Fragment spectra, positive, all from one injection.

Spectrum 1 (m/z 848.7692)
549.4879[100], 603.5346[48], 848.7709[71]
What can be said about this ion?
Likely formula C53H98O6 ([M+NH4]+, ion C53H102NO6+). Likely class: Glycerolipids. A better scan would help confirm this.
Peak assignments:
- 549.4879 C35H65O4+
- 603.5346 C39H71O4+
- 848.7709 C53H102NO6+ precursor

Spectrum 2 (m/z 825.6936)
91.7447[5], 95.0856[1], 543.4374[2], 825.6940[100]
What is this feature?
Best ion formula, uncertain: C51H94NaO6+.

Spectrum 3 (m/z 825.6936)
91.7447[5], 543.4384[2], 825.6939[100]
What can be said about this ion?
The ion is C51H94NaO6+. A better scan would help confirm this.

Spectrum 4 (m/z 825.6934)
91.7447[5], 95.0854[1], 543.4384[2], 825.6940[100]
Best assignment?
Best ion formula, uncertain: C51H94NaO6+.

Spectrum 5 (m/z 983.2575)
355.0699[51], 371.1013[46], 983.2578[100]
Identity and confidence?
Reads as siloxane background ion.

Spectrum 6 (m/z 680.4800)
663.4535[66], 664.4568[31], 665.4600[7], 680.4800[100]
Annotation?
[M+NH4]+ of C42H63O4P, probably Tris(2,4-di-tert-butylphenyl)phosphate, CC(C)(C)c1ccc(OP(=O)(Oc2ccc(C(C)(C)C)cc2C(C)(C)C)Oc2ccc(C(C)(C)C)cc2C(C)(C)C)c(C(C)(C)C)c1. A better scan would help confirm this.
Structure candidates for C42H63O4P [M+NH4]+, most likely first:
- 75% Tris(2,4-di-tert-butylphenyl)phosphate, CC(C)(C)c1ccc(OP(=O)(Oc2ccc(C(C)(C)C)cc2C(C)(C)C)Oc2ccc(C(C)(C)C)cc2C(C)(C)C)c(C(C)(C)C)c1
- 25% not listed
Peak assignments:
- 663.4535 C42H64O4P+ (loss of NH3)
- 680.4800 C42H67NO4P+ precursor

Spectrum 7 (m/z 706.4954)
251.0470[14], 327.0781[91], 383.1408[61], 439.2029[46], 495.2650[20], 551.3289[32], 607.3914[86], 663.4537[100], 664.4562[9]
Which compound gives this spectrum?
Formula candidates: C44H69NO4P+ 0.15.

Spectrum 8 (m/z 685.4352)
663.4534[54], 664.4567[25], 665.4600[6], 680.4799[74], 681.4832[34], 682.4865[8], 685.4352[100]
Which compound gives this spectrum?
Best ion formula, uncertain: C42H63NaO4P+. This ion alone may not settle the call. Much of the strong signal is not assigned to this ion.

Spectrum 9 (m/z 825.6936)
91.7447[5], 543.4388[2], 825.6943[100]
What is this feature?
The ion is C51H94NaO6+. A better scan would help confirm this.

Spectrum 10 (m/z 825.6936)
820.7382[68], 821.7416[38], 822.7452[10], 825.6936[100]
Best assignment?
The ion is C51H94NaO6+. A better scan would help confirm this. Much of the strong signal is not assigned to this ion.

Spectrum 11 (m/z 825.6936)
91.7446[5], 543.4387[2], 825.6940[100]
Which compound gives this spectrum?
The ion is C51H94NaO6+. A better scan would help confirm this.

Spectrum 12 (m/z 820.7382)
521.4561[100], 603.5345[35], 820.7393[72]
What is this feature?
Likely formula C51H94O6 ([M+NH4]+, ion C51H98NO6+). A better scan would help confirm this.
Peak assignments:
- 521.4561 C33H61O4+
- 603.5345 C39H71O4+
- 820.7393 C51H98NO6+ precursor

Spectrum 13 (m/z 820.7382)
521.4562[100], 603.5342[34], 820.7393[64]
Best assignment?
Likely formula C51H94O6 ([M+NH4]+, ion C51H98NO6+). A better scan would help confirm this.
Peak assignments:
- 521.4562 C33H61O4+
- 603.5342 C39H71O4+
- 820.7393 C51H98NO6+ precursor

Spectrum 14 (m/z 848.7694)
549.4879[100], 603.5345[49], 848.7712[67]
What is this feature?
Likely formula C53H98O6 ([M+NH4]+, ion C53H102NO6+). Likely class: Glycerolipids. A better scan would help confirm this.
Peak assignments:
- 549.4879 C35H65O4+
- 603.5345 C39H71O4+
- 848.7712 C53H102NO6+ precursor

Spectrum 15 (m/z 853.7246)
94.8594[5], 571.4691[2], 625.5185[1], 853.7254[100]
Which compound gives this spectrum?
The ion is C53H98NaO6+. This ion alone may not settle the call.

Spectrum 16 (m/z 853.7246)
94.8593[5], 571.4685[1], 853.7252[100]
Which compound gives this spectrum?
The ion is C53H98NaO6+. This ion alone may not settle the call.

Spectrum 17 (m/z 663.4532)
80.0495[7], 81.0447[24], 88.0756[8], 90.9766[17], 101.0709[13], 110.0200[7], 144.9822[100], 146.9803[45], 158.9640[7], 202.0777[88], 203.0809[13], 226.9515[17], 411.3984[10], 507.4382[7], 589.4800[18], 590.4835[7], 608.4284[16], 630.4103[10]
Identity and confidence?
The ion is C42H64O4P+. A better scan would help confirm this. Much of the strong signal is not assigned to this ion.

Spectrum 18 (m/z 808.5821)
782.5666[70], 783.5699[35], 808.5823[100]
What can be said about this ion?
Likely the lipid PC 36:2 (C44H84NO8P, [M+Na]+). A better scan would help confirm this.
Peak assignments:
- 782.5666 C42H82NNaO8P+ (loss of C2H2)
- 808.5823 C44H84NNaO8P+ precursor

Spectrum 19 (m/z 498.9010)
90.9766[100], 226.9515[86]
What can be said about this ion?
Likely salt cluster ion: C7H3O10F6Na6+.

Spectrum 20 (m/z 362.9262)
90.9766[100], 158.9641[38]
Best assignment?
Reads as inorganic or metal-containing ion.

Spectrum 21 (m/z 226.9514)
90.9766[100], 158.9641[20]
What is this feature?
Likely salt cluster ion: C3HO4F3Na3+.

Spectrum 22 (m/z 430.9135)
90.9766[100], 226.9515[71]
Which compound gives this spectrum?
Reads as inorganic or metal-containing ion.

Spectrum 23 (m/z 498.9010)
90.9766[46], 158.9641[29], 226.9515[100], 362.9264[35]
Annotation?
Reads as inorganic or metal-containing ion.

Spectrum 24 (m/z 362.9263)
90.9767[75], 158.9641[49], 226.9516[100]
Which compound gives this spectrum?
Reads as inorganic or metal-containing ion.

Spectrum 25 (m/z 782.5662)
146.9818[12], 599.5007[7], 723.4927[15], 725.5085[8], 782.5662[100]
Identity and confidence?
Likely the lipid PC 34:1 (C42H82NO8P, [M+Na]+).
Peak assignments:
- 146.9818 C2H5NaO4P+
- 599.5007 C37H68NaO4+
- 723.4927 C39H73NaO8P+ (loss of C3H9N)
- 725.5085 C39H75NaO8P+ (loss of C3H7N)
- 782.5662 C42H82NNaO8P+ precursor
